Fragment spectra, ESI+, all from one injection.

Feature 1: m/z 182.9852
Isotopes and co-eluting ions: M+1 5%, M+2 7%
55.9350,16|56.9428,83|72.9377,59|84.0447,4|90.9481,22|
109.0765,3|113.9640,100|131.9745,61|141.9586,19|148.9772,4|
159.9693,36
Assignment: Reads as inorganic or metal-containing ion. Estimated probability 0.80. Retention 1.7 min. Collision energy 57.

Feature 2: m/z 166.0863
83.0609,9|91.0544,3|95.0495,4 C6H7O+ (C3H5NO lost)|103.0545,24 C8H7+ (CH5NO2 lost)|120.0810,100 C8H10N+ phenylalanine immonium|
124.0871,90|125.0713,5|153.0403,3
Assignment: Likely Phenylalanine, NC(Cc1ccccc1)C(=O)O (C9H11NO2, [M+H]+). Estimated probability 0.89. The spectrum may be mixed. Retention 1.7 min. Collision energy 57.
Chance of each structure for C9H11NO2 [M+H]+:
  Phenylalanine, NC(Cc1ccccc1)C(=O)O (0.89)
  other (0.11)

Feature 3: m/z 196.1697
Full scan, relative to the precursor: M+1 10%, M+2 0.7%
55.0184,1 C3H3O+|55.0549,5 C4H7+|56.0500,1 C3H6N+|65.0388,1 C5H5+|67.0548,5 C5H7+|
69.0703,2 C5H9+|70.0656,1 C4H8N+|79.0546,2 C6H7+|81.0704,4 C6H9+|83.0860,1 C6H11+|
84.0449,4 C4H6NO+|84.0812,1 C5H10N+|91.0546,1 C7H7+|93.0703,1 C7H9+|95.0859,4 C7H11+|
97.0652,1 C6H9O+ (C6H13N lost)|98.0605,1 C5H8NO+ (C7H14 lost)|105.0701,1 C8H9+ (C4H13NO lost)|119.0858,1 C9H11+ (C3H11NO lost)|133.1014,1 C10H13+ (C2H9NO lost)|
178.1590,1 C12H20N+ (H2O lost)|196.1698,100 C12H22NO+ (precursor)
Assignment: C12H22NO+; most likely C12H21NO as [M+H]+. No structure assigned. Estimated probability 0.74. Retention 1.6 min. Collision energy 57.
Chance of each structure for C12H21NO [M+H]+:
  5-[(E)-oct-1-enyl]pyrrolidin-2-one, CCCCCCC=CC1CCC(=O)N1 (0.16)
  other (0.84)

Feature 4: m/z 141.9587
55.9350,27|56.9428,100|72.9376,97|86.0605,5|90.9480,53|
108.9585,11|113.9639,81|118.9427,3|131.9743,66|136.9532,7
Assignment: Reads as inorganic or metal-containing ion. Estimated probability 0.80. Retention 1.8 min. Collision energy 57.

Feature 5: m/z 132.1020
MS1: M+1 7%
69.0706,7 C5H9+ (CH5NO2 lost)|86.0969,100 C5H12N+ (CH2O2 lost)
Assignment: Tentatively Isoleucine, CCC(C)C(N)C(=O)O or a related isomer (C6H13NO2, [M+H]+). Estimated probability 0.53. Retention 1.7 min. Collision energy 57.
Chance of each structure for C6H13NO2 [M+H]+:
  Isoleucine, CCC(C)C(N)C(=O)O (0.53)
  Leucine, CC(C)CC(N)C(=O)O (0.09)
  Norleucine, CCCCC(N)C(=O)O (0.03)
  other (0.35)

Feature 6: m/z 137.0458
55.0297,8 C2H3N2+ (C3H2N2O lost)|65.0140,2 C3HN2+ (C2H4N2O lost)|66.0175,2|67.0296,6 C3H3N2+ (C2H2N2O lost)|68.0329,5|
82.0406,6 C3H4N3+ (C2HNO lost)|83.0436,2|92.0247,7 C4H2N3+ (CH3NO lost)|93.0216,3|93.0279,14|
94.0404,9 C4H4N3+ (HNCO lost)|95.0375,2|95.0437,5|110.0352,12 C4H4N3O+ (HCN lost)|110.0546,3|
112.0508,1|119.0355,17 C5H3N4+ (H2O lost)|120.0395,43|137.0460,100 C5H5N4O+ (precursor)
Assignment: C5H5N4O+; most likely C5H4N4O as [M+H]+. No structure assigned. Estimated probability 1.00. The spectrum may be mixed. Retention 1.6 min. Collision energy 57.
Chance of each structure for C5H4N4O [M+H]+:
  Hypoxanthine, Oc1ncnc2nc[nH]c12 (0.38)
  2-Hydroxypurine, O=c1ncc2[nH]cnc2[nH]1 (0.07)
  Allopurinol, Oc1ncnc2n[nH]cc12 (0.05)
  1,3-dihydroimidazo[4,5-b]pyrazin-2-one, O=c1[nH]c2nccnc2[nH]1 (0.04)
  other (0.46)

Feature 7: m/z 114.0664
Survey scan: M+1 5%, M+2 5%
72.0449,2 C3H6NO+ (CH2N2 lost)|72.9376,3|86.0718,12 C3H8N3+ (CO lost)|104.0818,2|114.0665,100 C4H8N3O+ (precursor)
Assignment: C4H8N3O+; most likely C4H7N3O as [M+H]+. No structure assigned. Estimated probability 0.86. Retention 1.9 min. Collision energy 57.
Chance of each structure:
  Creatinine, CN1CC(=O)NC1=N as [M+H]+ (0.30)
  Creatine, CN(CC(=O)O)C(=N)N as [M+H-H2O]+ (0.18)
  Cc1[nH]c(N)nc1O as [M+H]+ (in silico) (0.06)
  other (0.46)

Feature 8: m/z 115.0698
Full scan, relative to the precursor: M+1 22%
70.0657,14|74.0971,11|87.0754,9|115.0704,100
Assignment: The ion is C4H8N3O+. What was isolated is the M+1 isotope of that ion. Retention 1.8 min. Collision energy 57.

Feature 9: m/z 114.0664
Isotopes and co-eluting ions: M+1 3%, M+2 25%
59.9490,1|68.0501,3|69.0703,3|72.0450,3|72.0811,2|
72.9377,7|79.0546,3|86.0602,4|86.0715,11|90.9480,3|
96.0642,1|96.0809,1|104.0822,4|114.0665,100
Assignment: C4H8N3O+; most likely C4H7N3O as [M+H]+. No structure assigned. Retention 1.9 min. Collision energy 57.

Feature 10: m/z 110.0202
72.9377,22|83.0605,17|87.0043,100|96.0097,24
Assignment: Probably not a sample metabolite as such: magnesium adduct ion, MgC2H4N3O+. This scan alone may not settle the call. Estimated probability 0.90. Retention 1.8 min. Collision energy 57.

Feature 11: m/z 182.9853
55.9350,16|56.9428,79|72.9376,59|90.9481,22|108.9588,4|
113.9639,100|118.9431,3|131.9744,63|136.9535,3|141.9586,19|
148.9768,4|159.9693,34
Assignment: Reads as inorganic or metal-containing ion. Estimated probability 0.80. Retention 1.8 min. Collision energy 57.

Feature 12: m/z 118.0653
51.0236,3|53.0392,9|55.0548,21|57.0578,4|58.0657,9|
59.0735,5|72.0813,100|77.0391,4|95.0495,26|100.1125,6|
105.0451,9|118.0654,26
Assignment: The ion is C8H8N+. Possibly formed in the source. Some main peaks are unassigned, so the spectrum may be mixed. The spectrum may be mixed. Retention 1.6 min. Collision energy 57.

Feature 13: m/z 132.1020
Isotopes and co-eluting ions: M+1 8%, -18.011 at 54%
69.0705,5 C5H9+ (CH5NO2 lost)|86.0969,100 C5H12N+ (CH2O2 lost)
Assignment: C6H14NO2+; most likely C6H13NO2 as [M+H]+. No structure assigned. Estimated probability 0.87. Retention 1.8 min. Collision energy 57.
Chance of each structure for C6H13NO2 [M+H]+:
  Norleucine, CCCCC(N)C(=O)O (0.30)
  Leucine, CC(C)CC(N)C(=O)O (0.14)
  Isoleucine, CCC(C)C(N)C(=O)O (0.05)
  other (0.51)

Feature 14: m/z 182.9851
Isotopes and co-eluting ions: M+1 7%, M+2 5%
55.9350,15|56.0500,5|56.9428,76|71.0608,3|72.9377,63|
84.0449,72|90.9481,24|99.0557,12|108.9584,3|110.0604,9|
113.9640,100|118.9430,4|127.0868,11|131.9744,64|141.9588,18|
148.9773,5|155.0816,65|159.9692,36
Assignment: Reads as inorganic or metal-containing ion. Estimated probability 0.80. Retention 1.7 min. Collision energy 57.

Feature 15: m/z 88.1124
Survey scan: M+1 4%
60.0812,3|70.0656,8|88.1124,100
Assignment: C5H14N+; most likely C5H13N as [M+H]+. No structure assigned. Retention 1.7 min. Collision energy 57.

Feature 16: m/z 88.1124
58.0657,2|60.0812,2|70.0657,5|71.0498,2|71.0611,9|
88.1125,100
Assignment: The ion is C5H14N+. This scan alone may not settle the call. Retention 1.8 min. Collision energy 57.

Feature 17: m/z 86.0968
56.0501,3 C3H6N+ (C2H6 lost)|57.0578,3|58.0659,1 C3H8N+ (C2H4 lost)|69.0341,5|69.0703,14 C5H9+ (NH3 lost)|
71.0734,3|79.0041,1|86.0969,100 C5H12N+ (precursor)
Assignment: C5H12N+; most likely C5H11N as [M+H]+. No structure assigned. Estimated probability 0.73. Retention 1.8 min. Collision energy 57.

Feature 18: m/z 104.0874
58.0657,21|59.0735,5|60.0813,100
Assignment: No confident formula. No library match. The spectrum may be mixed. Retention 1.9 min. Collision energy 57.

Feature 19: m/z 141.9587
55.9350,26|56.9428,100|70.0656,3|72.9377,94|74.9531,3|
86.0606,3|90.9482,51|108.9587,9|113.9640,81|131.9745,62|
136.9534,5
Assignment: Reads as inorganic or metal-containing ion. Estimated probability 0.80. Retention 1.8 min. Collision energy 57.

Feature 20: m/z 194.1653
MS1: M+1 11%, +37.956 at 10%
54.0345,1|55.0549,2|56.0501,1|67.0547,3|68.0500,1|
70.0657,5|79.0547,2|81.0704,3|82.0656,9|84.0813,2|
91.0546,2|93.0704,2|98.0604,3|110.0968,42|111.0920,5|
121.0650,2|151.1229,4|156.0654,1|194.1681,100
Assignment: Candidate ion formulas, none certain: C11H20N3+ 0.84. Top candidate: [M+H]+ of C11H19N3. Assuming C11H20N3+: fragment formulas: 151.1229 C9H15N2+, 111.0920 C6H11N2+, 110.0968 C7H12N+, 91.0546 C7H7+, 82.0656 C5H8N+, 81.0704 C6H9+, 79.0547 C6H7+, 70.0657 C4H8N+, 67.0547 C5H7+, 55.0549 C4H7+. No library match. Retention 1.6 min. Collision energy 57.

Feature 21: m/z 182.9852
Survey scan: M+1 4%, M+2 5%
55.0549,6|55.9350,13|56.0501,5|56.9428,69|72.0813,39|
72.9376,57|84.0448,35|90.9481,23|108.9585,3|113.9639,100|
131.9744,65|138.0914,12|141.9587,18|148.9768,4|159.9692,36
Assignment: Reads as inorganic or metal-containing ion. Estimated probability 0.80. Retention 1.9 min. Collision energy 57.

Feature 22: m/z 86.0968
56.0501,10 C3H6N+ (C2H6 lost)|57.0579,16|58.0657,6 C3H8N+ (C2H4 lost)|68.0499,5|69.0339,15|
69.0705,33 C5H9+ (NH3 lost)|86.0969,100 C5H12N+ (precursor)
Assignment: C5H12N+; most likely C5H11N as [M+H]+. No structure assigned. Estimated probability 0.80. Retention 1.6 min. Collision energy 57.
Chance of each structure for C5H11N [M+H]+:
  pentan-2-imine, CCCC(C)=N (0.15)
  Piperidine, C1CCNCC1 (0.10)
  other (0.75)

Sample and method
MS platform: Thermo Q Exactive HF hybrid Orbitrap
This injection: dose: 20 µM; run type: medium control; treatment: Dextromethorphanhydrobromidemonohydrate; medium: Brain Heart Infusion; material: bacterial growth medium
Data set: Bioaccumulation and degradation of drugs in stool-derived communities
